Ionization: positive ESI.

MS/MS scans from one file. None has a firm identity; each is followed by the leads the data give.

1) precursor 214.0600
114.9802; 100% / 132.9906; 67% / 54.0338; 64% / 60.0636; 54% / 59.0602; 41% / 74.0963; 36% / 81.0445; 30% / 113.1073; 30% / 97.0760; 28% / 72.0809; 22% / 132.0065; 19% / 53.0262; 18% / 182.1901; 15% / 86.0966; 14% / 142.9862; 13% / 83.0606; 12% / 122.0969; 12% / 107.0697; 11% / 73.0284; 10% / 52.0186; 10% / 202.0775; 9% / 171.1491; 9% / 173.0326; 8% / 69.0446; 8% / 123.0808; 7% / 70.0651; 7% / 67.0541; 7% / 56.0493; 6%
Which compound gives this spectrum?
Small ions: 107.0697 C4H11O3+, 83.0606 C4H7N2+, 81.0445 C4H5N2+, 73.0284 C3H5O2+, 69.0446 C3H5N2+, 67.0541 C5H7+, 59.0602 C2H7N2+, 56.0493 C3H6N+, 54.0338 C3H4N+, 52.0186 C3H2N+.

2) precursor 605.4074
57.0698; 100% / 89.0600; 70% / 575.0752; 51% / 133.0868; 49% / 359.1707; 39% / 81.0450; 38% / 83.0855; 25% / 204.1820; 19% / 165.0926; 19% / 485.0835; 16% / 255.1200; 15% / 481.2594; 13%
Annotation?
Small ions: 89.0600 C4H9O2+, 83.0855 C6H11+, 81.0450 C4H5N2+, 57.0698 C4H9+. Possible markers: 89.0600 (polyethylene glycol unit).

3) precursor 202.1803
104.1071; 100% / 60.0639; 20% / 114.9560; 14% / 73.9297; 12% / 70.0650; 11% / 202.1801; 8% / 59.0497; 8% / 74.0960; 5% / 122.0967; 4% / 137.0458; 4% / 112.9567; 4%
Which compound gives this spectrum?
Ion C11H24NO2+, likely [M+H]+ of C11H23NO2; structure open. Confidence 0.87.
Fragment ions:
  202.1801 C11H24NO2+ (precursor)
  122.0967 C8H12N+ (loss of C3H12O2)
  104.1071 C5H14NO+ (loss of C6H10O)
  74.0960 C4H12N+
  70.0650 C4H8N+
  59.0497 C3H7O+

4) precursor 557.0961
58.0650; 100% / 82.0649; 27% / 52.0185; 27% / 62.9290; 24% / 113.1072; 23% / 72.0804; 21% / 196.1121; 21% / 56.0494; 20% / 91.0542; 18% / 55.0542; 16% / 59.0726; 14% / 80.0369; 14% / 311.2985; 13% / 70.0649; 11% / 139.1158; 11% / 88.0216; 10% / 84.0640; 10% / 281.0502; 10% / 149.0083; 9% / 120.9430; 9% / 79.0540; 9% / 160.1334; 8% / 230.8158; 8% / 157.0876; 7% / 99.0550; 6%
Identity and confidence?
Small ions: 160.1334 C8H18NO2+, 113.1072 C6H13N2+, 99.0550 C4H7N2O+, 91.0542 C7H7+, 82.0649 C5H8N+, 79.0540 C6H7+, 72.0804 C4H10N+, 70.0649 C4H8N+, 58.0650 C3H8N+, 56.0494 C3H6N+, 55.0542 C4H7+, 52.0185 C3H2N+. Possible markers: 91.0542 (benzyl or tropylium).

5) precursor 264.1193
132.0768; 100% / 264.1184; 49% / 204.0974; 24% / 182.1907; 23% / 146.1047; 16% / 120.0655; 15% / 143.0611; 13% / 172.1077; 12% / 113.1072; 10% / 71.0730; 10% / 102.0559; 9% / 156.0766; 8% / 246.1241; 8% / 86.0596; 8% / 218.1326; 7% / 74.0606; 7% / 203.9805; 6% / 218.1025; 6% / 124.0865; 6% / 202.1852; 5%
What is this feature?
Mass differences fit C2H4O2 to 204.0974, C5H8O4 to 132.0768. Small ions: 172.1077 C7H14N3O2+, 156.0766 C6H10N3O2+, 124.0865 C6H10N3+, 120.0655 C4H10NO3+, 86.0596 C4H8NO+, 74.0606 C3H8NO+. Tentative formulas, best first: C9H18N3O6+, score 0.40.

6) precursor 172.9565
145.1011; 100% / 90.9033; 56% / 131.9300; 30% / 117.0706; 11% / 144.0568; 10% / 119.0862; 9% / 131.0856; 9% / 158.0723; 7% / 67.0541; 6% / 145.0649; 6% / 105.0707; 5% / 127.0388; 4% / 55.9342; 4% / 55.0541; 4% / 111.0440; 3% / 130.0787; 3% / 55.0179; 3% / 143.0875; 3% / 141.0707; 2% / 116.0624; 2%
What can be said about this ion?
Unknown.

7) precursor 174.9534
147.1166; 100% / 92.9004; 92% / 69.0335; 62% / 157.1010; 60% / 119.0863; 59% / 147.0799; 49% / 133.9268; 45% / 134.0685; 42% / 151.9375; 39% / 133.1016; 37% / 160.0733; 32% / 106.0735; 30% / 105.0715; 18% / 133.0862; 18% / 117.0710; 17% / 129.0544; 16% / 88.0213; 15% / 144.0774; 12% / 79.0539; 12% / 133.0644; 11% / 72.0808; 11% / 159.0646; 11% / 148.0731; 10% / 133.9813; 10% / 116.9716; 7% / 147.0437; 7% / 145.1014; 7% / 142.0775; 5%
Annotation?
Not annotated.

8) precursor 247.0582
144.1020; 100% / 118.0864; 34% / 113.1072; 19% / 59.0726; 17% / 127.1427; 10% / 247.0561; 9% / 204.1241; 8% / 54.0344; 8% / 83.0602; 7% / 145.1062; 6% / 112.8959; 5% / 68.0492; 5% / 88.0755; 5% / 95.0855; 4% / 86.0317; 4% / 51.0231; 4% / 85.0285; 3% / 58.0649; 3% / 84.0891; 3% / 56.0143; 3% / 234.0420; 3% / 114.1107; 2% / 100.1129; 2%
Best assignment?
Small ions: 118.0864 C5H12NO2+, 83.0602 C4H7N2+, 68.0492 C4H6N+, 54.0344 C3H4N+.
